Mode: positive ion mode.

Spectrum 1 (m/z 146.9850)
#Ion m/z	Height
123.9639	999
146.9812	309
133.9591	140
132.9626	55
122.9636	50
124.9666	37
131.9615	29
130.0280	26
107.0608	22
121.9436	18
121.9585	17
Reads as inorganic or metal-containing ion. (p = 0.80). Retention 616 s.

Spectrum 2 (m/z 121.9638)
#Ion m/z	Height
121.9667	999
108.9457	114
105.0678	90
Reads as inorganic or metal-containing ion. This scan alone may not settle the call. (p = 0.62). Retention 617 s.

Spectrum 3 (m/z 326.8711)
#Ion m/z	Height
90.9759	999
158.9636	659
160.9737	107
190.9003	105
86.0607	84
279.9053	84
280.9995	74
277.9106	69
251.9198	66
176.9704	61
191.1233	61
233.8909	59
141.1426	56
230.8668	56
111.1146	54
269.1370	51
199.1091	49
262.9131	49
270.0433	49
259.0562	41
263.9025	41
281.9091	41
Reads as inorganic or metal-containing ion. (p = 0.80). Retention 614 s.

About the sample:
Source: Homo sapiens
Acquired on: impact
Extract: ethanol-water (9:1)
Time: day 6
Method: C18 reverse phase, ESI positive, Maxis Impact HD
Clinical group: healthy
Material: feces
Study: Malawi Legume Study
Tags: Stool, metabolomics
